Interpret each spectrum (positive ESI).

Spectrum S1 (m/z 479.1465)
177.063:3 229.090:5 251.068:100[C14H12NaO3+] 252.073:11 269.079:17[C14H14NaO4+] 270.080:3
Result: Best ion formula, uncertain: C28H24NaO6+. This scan alone may not settle the call. Confidence 0.90. Eluted at 4.3 min.

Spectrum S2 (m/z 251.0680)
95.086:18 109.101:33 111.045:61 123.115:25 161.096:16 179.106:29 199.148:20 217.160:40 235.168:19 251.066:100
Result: Small ions: 109.101 C8H13+. Formula: undetermined. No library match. Eluted at 4.6 min.

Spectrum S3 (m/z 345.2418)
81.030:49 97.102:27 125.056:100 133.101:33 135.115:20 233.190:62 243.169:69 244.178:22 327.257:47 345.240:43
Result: Best ion formula, uncertain: C20H34NaO3+. This scan alone may not settle the call. Eluted at 4.3 min.

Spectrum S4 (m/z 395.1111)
75.061:2 85.028:2[C4H5O2+] 135.118:3 177.055:9[C10H9O3+] 253.086:2[C16H13O3+] 281.077:3 365.064:13[C18H14NaO7+ (loss of C2H6)] 380.087:3[C19H17NaO7+•] 393.135:3 395.111:100[precursor]
Result: Best ion formula, uncertain: C20H20NaO7+. Confidence 0.68. Eluted at 4.6 min.

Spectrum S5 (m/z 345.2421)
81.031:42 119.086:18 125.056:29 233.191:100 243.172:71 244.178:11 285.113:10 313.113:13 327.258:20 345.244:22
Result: Small ions: 119.086 C9H11+. Formula: undetermined. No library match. Eluted at 4.3 min.

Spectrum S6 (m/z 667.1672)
117.033:5[C8H5O+] 145.028:26[C9H5O2+] 149.058:4 177.055:100[C10H9O3+] 178.058:10
Result: Best ion formula, uncertain: C33H31O15+. Confidence 0.60. Eluted at 4.3 min.

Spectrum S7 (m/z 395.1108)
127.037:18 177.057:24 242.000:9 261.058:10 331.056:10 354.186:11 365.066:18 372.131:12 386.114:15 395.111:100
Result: Best ion formula, uncertain: C20H20NaO7+. This scan alone may not settle the call. Eluted at 4.6 min.

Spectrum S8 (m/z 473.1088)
105.031:13 145.028:16[C9H5O2+] 161.062:14 177.055:37[C10H9O3+] 189.056:18[C11H9O3+] 229.086:100[C14H13O3+] 230.094:14[C14H14O3+•] 243.103:31 245.118:42[C15H17O3+] 425.195:14
Result: Best ion formula, uncertain: C23H21O11+. Confidence 0.60. Eluted at 4.3 min.

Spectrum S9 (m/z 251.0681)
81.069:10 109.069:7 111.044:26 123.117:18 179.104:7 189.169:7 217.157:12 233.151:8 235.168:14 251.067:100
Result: Best ion formula, uncertain: C11H16KO4+. Eluted at 4.6 min.

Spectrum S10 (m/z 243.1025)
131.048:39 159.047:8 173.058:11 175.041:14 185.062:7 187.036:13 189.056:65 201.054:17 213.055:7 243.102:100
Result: Composition C15H15O3+; not identified further. This scan alone may not settle the call. Eluted at 4.5 min.

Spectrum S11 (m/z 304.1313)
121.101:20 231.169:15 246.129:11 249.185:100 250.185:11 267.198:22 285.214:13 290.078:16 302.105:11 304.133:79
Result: Composition C18H19NNaO2+; not identified further. This ion alone may not settle the call. Much of the strong signal is not assigned to this ion. Eluted at 4.5 min.

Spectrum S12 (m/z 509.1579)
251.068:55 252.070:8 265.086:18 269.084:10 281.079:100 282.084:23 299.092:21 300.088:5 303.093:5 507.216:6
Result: Likely metal adduct ion. Confidence 0.57. Eluted at 4.4 min.

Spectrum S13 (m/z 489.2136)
161.059:13[C10H9O2+] 177.055:17[C10H9O3+] 229.051:13[C13H9O4+] 229.086:33[C14H13O3+] 243.106:10 245.117:10[C15H17O3+] 259.097:100[C15H15O4+] 260.100:16 265.085:16[C17H13O3+] 489.215:27[precursor]
Result: Best ion formula, uncertain: C26H33O9+. This scan alone may not settle the call. Confidence 0.89. Eluted at 4.3 min.

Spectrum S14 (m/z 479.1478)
145.029:7[C9H5O2+] 151.075:10[C9H11O2+] 163.038:5 175.040:3 229.088:5 251.067:100[C14H12NaO3+] 252.072:17 253.083:4 259.088:4 269.082:15[C16H13O4+]
Result: Composition C28H24NaO6+; not identified further. This scan alone may not settle the call. Confidence 0.97. Eluted at 4.3 min.

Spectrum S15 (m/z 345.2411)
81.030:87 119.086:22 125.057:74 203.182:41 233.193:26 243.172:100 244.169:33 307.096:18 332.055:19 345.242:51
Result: Formula: undetermined. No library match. Eluted at 4.3 min.

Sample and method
Species: Citrus sinensis
MS platform: maXis 4G
Preparation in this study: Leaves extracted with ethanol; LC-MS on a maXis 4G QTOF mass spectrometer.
Material: leaf
Extract: ethanol
Method: maXis 4G LC-MS
Title: UCR citrus survivor study orchard samples 2018
Tags: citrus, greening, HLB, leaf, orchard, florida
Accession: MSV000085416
